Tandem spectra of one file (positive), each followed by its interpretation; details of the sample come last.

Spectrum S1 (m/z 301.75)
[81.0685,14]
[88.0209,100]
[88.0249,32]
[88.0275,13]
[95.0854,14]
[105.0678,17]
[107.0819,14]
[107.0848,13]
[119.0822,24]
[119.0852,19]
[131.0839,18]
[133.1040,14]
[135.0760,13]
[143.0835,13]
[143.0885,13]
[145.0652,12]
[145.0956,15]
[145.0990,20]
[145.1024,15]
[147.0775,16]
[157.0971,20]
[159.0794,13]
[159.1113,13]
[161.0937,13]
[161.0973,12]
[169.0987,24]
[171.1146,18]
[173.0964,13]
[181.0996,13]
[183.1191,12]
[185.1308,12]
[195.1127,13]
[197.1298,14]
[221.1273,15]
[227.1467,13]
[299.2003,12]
By mass alone: 95.0854 C7H11+. No formula scored well. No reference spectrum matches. Eluted at 22.5 min.

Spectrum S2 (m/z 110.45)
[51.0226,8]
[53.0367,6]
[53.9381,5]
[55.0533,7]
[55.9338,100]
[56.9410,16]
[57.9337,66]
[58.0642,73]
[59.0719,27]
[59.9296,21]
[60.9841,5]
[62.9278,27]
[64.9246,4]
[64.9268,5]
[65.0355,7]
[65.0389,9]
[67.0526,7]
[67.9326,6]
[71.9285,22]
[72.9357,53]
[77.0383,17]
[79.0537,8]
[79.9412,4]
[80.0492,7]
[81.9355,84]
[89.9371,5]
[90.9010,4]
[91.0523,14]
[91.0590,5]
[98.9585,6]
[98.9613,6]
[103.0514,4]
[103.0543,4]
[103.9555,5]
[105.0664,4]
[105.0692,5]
No formula scored well. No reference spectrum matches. Eluted at 22.5 min.

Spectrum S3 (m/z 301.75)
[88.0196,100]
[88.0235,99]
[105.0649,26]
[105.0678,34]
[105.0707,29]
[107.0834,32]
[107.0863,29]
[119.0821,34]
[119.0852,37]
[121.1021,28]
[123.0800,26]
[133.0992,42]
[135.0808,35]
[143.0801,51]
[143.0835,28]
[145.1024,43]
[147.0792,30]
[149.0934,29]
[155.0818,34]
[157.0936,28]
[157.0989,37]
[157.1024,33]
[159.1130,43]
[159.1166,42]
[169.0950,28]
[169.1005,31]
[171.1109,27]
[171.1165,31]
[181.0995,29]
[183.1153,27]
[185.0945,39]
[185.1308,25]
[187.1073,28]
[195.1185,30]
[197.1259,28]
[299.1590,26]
No formula scored well. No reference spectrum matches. Eluted at 22.5 min.

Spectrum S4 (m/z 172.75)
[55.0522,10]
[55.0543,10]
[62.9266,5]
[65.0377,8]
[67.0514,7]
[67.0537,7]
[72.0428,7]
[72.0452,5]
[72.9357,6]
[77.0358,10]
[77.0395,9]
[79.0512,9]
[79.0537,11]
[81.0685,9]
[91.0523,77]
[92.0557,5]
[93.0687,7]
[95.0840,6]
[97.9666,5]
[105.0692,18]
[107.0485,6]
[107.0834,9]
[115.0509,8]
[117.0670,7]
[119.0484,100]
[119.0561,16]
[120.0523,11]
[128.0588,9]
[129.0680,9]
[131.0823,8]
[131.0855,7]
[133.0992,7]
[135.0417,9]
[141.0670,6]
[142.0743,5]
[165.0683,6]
No formula scored well. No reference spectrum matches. Eluted at 22.5 min.

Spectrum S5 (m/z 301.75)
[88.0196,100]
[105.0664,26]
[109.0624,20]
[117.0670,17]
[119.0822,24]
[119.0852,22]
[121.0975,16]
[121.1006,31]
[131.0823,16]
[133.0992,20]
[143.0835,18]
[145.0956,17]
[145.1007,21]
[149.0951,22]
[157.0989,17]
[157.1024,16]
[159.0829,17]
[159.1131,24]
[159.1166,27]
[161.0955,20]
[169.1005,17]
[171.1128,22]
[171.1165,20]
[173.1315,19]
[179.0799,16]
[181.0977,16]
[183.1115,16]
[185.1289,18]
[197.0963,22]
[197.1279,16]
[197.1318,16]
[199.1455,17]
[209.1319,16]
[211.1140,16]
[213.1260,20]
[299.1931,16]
No formula scored well. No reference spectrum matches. Eluted at 22.5 min.

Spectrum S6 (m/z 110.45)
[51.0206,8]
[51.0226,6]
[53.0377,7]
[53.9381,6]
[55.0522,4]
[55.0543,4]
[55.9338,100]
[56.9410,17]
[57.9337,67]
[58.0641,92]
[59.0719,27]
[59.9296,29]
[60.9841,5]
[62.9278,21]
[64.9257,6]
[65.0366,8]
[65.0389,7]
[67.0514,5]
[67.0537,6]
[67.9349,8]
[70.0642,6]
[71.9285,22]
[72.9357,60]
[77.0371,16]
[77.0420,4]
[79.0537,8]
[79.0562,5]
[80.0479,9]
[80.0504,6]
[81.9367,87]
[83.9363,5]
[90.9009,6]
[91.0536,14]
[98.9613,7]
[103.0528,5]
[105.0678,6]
No formula scored well. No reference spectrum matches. Eluted at 22.5 min.

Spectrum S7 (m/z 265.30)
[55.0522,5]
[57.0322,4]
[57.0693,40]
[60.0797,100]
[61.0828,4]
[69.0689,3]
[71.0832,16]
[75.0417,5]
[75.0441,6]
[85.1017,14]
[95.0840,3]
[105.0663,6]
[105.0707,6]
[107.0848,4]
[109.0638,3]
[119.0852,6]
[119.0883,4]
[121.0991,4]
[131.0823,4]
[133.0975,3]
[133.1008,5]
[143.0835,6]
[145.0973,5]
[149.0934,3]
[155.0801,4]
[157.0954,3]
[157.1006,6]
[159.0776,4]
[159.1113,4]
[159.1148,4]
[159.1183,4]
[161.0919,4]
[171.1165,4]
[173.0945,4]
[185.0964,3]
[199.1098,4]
No formula scored well. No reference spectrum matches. Eluted at 22.5 min.

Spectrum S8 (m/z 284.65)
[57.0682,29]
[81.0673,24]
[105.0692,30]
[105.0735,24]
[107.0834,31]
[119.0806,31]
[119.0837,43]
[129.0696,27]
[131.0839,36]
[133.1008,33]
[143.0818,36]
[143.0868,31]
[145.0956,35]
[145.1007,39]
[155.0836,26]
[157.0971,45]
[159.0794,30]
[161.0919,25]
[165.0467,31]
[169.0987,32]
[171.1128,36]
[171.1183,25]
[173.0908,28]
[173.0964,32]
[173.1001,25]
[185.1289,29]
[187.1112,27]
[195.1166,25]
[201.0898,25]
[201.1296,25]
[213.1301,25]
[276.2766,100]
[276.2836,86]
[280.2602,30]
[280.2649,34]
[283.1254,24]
No formula scored well. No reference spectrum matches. Eluted at 22.5 min.

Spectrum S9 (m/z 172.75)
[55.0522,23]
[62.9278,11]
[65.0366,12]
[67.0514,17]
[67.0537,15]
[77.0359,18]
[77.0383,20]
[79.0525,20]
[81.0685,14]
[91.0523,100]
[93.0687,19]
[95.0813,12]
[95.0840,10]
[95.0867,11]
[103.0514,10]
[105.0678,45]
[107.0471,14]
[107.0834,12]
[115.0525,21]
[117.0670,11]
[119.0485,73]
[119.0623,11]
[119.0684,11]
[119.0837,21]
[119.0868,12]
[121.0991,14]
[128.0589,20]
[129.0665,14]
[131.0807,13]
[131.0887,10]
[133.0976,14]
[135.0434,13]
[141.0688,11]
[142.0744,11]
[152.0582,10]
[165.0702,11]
No formula scored well. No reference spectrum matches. Eluted at 22.6 min.

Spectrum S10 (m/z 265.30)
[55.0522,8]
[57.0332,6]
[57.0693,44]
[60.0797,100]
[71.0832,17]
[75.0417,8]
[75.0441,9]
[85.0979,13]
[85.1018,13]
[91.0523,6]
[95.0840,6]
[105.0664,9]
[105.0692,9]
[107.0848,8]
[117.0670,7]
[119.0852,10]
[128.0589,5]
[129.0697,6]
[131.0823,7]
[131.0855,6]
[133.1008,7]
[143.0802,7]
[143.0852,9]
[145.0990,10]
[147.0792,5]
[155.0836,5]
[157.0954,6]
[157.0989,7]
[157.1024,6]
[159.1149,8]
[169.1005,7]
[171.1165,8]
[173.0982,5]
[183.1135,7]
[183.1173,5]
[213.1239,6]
By mass alone: 57.0332 C3H5O+. No formula scored well. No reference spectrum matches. Eluted at 22.5 min.

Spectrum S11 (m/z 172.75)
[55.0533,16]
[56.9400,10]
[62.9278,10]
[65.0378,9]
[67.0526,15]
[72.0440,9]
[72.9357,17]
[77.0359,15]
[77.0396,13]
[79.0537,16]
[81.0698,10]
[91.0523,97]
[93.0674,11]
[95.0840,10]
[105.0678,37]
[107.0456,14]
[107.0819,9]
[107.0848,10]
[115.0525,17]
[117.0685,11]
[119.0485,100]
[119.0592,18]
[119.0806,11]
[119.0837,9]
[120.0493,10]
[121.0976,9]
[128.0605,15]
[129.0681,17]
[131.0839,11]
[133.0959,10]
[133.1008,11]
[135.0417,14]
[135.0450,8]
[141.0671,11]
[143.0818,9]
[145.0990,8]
No formula scored well. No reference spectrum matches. Eluted at 22.5 min.

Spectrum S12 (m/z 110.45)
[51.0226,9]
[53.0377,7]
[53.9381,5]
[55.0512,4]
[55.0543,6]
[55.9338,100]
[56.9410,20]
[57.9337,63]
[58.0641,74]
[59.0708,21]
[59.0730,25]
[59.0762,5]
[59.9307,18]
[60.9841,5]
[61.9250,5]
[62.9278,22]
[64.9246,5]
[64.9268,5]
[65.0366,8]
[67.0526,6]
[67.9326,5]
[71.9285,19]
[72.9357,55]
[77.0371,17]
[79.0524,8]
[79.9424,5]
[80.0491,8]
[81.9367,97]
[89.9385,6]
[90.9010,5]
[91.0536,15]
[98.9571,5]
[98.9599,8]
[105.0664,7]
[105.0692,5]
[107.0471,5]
No formula scored well. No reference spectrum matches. Eluted at 22.5 min.

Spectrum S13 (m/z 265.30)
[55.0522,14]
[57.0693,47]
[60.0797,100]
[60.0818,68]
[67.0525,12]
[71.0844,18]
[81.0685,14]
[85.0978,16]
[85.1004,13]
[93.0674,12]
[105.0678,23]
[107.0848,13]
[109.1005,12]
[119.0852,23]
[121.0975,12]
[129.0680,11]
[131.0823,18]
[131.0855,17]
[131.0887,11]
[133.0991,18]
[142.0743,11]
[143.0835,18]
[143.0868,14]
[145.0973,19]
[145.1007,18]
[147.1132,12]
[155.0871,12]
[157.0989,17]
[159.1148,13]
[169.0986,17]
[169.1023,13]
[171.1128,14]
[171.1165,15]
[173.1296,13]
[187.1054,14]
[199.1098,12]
No formula scored well. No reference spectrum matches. Eluted at 22.6 min.

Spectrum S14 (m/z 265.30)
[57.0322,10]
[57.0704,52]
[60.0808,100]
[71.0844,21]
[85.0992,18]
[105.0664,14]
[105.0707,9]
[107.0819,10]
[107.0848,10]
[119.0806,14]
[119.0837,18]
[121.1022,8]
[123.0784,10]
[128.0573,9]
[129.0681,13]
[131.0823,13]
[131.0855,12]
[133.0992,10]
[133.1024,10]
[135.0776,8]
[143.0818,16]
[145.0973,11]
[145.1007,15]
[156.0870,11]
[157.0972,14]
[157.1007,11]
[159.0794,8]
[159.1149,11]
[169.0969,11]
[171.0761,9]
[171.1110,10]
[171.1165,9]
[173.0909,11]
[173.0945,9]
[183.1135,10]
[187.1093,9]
By mass alone: 60.0808 C3H10N+, 57.0704 C4H9+. No formula scored well. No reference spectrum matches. Eluted at 22.6 min.

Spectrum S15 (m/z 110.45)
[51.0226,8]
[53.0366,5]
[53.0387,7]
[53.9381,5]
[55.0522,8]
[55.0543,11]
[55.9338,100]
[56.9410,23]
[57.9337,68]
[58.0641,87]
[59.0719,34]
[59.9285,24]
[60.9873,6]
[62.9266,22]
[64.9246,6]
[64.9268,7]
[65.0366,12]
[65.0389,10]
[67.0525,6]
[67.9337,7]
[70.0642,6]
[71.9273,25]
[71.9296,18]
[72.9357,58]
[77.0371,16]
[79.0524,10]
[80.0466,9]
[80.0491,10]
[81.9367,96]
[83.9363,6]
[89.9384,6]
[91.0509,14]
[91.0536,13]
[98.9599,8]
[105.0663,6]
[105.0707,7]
No formula scored well. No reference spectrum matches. Eluted at 22.5 min.

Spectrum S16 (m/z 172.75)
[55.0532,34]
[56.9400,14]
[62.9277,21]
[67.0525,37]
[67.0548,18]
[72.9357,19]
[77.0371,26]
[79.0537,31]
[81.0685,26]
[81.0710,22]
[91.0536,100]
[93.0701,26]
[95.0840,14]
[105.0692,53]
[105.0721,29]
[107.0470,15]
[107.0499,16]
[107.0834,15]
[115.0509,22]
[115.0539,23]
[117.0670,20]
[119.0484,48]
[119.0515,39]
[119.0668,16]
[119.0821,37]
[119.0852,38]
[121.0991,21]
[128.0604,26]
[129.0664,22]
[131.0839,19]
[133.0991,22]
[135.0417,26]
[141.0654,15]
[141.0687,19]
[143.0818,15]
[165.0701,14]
No formula scored well. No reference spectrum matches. Eluted at 22.6 min.

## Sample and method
Source given for the study: Water
Study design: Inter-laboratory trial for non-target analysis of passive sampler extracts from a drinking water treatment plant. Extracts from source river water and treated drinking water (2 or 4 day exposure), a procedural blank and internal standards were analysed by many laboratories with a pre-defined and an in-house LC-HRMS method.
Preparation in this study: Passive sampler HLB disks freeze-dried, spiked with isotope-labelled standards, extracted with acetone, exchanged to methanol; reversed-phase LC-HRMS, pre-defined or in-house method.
Material: drinking water passive sampler extract
Method: in-house method, reversed-phase LC-HRMS
Accession: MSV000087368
